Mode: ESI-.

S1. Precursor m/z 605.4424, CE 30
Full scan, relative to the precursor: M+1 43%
{"productMz": [112.9853, 171.1024, 190.8502, 265.9374, 277.2173, 291.1970, 293.2121, 295.2278, 311.2222, 335.7600, 340.9064, 412.2536, 430.3332, 479.3199, 605.4409], "rel": [29, 20, 11, 10, 15, 26, 100, 42, 30, 11, 11, 12, 11, 42, 21], "label": ["", "C9H15O3-", "", "", "C18H29O2-", "C18H27O3-", "C18H29O3-", "C18H31O3-", "C18H31O4-", "", "", "", "", "", "C36H61O7- precursor"]}
ID: Tentative composition C36H61O7-. This scan alone may not settle the call. Eluted at 433 s.

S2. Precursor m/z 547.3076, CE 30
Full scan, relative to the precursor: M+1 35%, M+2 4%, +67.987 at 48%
{"productMz": [96.9598, 479.3200], "rel": [4, 100], "label": ["HO4S-", ""]}
ID: Likely formula C28H48O4S ([M-H+HCOONa]-, ion C29H48NaO6S-). Likely class: Steroids and steroid derivatives. This ion alone may not settle the call. Eluted at 433 s.

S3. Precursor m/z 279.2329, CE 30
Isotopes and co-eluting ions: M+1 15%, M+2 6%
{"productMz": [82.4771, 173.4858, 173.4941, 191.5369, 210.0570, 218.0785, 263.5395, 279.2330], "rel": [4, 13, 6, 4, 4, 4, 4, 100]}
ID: Ion formula C18H31O2-; adduct and structure open. This scan alone may not settle the call. Eluted at 434 s.

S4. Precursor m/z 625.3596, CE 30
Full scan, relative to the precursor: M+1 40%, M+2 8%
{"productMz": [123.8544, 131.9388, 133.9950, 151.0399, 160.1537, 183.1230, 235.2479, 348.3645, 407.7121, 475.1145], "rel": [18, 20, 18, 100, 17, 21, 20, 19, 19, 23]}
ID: Tentative composition C33H53O11-. This scan alone may not settle the call. Some main peaks are unassigned, so the spectrum may be mixed. Eluted at 435 s.

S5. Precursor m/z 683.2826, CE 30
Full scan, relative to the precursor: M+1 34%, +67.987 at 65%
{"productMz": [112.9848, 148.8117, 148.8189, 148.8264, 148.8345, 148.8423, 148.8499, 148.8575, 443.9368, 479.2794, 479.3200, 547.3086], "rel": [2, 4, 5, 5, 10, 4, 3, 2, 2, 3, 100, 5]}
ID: Formula candidates: C35H43N2O12- (41% of fragment height). Eluted at 435 s.

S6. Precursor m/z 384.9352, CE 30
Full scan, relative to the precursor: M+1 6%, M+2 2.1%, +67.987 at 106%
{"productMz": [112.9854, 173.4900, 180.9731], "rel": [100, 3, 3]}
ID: Reads as salt cluster ion (C6O6F9Na2-). Eluted at 436 s.

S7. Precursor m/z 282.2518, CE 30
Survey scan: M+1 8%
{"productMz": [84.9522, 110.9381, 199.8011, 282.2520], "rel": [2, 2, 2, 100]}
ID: Tentative composition C18H33O2-. The selected precursor is its M+1 isotope peak. Eluted at 436 s.

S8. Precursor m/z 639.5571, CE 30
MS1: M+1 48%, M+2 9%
{"productMz": [281.2486], "rel": [100], "label": ["C18H33O2-"]}
ID: Tentative composition C39H75O6-. Eluted at 437 s.

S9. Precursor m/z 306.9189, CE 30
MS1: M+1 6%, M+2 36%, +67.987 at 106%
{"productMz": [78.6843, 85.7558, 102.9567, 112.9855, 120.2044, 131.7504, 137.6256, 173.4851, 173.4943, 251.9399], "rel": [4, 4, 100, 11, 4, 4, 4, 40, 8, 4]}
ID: Reads as salt cluster ion (C4H4O8ClNa4-). This scan alone may not settle the call. Eluted at 438 s.

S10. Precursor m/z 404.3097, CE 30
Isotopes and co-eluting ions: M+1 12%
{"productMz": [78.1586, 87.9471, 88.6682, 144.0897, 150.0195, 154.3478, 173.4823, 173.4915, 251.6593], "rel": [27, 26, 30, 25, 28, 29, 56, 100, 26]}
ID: Tentative composition C22H43O6-. The selected precursor is its M+1 isotope peak. Eluted at 438 s.

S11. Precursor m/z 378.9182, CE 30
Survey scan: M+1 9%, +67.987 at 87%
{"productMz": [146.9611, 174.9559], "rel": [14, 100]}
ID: Likely inorganic or metal-containing ion. Eluted at 439 s.

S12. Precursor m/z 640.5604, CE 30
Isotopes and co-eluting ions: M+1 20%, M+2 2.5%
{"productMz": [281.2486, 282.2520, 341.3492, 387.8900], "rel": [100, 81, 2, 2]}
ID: Tentative composition C39H75O6-. Eluted at 439 s.

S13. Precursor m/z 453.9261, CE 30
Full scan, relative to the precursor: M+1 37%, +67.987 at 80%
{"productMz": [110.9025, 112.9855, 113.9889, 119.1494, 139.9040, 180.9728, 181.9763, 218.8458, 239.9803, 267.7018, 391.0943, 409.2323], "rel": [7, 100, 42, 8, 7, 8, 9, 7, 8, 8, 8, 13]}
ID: Likely inorganic or metal-containing ion. Eluted at 440 s.

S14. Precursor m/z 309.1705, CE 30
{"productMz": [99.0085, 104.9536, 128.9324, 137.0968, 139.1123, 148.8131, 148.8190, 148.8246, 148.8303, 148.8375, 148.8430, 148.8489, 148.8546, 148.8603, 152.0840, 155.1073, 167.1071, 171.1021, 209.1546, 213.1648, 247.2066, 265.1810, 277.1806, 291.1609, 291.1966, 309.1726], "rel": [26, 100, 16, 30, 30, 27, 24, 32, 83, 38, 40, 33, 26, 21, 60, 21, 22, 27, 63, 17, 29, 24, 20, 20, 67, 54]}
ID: Tentative composition C17H25O5-. The call may need more than this one scan. Some main peaks are unassigned, so the spectrum may be mixed. The spectrum may be mixed. Eluted at 440 s.

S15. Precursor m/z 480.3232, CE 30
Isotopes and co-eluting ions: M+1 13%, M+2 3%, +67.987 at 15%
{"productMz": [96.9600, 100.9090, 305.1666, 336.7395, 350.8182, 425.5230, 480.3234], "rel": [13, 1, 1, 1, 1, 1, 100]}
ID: Tentative composition C28H47O4S-. Likely class: Steroids and steroid derivatives. The selected precursor is its M+1 isotope peak. Eluted at 441 s.

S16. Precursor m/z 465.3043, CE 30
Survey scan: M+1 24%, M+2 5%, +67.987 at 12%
{"productMz": [80.1479, 96.9599, 105.6503, 112.5450, 125.5793, 130.6886, 173.4854, 173.4924, 243.3396, 364.2834, 465.3043], "rel": [1, 16, 1, 1, 1, 1, 2, 1, 1, 1, 100], "label": ["", "HO4S-", "", "", "", "", "", "", "", "", "C27H45O4S- precursor"]}
ID: [M-H]- of C27H46O4S; a weak lead is cholesterol sulfate, CC(C)CCCC(C)C1CCC2C3CC=C4CC(OS(=O)(=O)O)CCC4(C)C3CCC12C or something close to it. Likely class: Steroids and steroid derivatives. This scan alone may not settle the call. Eluted at 441 s.
Candidates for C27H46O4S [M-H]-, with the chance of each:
- cholesterol sulfate, CC(C)CCCC(C)C1CCC2C3CC=C4CC(OS(=O)(=O)O)CCC4(C)C3CCC12C 48%
- CC(CCC(C)(C)C)C1CCC2C3CC=C4CC(OS(=O)(=O)O)CCC4(C)C3CCC12C 6%
- CC(C)CCCC(C)C1CC2C3CC=C4CC(OS(=O)(=O)O)CCC4(C)C3CCC2(C)C1 4%
- 5a-cholest-7-en-3b-ol sulfate, CC(C)CCCC(C)C1CCC2C3=CCC4CC(OS(=O)(=O)O)CCC4(C)C3CCC21C 3%
- not listed 39%

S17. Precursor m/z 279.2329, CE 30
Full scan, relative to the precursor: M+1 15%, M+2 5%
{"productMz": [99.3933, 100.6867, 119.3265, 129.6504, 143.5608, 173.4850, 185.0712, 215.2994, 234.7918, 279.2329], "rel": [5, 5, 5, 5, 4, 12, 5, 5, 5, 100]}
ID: Tentative composition C18H31O2-. This scan alone may not settle the call. Eluted at 441 s.

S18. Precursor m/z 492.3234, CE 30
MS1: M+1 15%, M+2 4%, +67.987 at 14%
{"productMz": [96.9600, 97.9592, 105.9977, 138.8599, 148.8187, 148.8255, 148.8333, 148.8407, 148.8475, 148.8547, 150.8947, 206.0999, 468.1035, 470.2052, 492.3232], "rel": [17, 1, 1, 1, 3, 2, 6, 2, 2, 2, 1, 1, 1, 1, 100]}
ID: Tentative composition C29H47O4S-. The selected precursor is its M+1 isotope peak. Eluted at 442 s.

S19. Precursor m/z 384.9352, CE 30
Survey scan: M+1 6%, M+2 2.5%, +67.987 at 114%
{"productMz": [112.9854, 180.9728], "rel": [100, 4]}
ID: Reads as salt cluster ion (C6O6F9Na2-). Eluted at 443 s.

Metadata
Organism or sample type: Helicoverpa armigera
Instrument: Thermo Fusion Tribrid Orbitrap
Study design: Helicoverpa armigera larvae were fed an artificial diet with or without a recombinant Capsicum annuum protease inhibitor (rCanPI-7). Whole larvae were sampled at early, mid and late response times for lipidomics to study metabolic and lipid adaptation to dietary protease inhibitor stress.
Run details: treatment: artificial diet (control); time: late response (48 h); material: whole larvae; method: negative mode; medium: artificial diet
Dataset: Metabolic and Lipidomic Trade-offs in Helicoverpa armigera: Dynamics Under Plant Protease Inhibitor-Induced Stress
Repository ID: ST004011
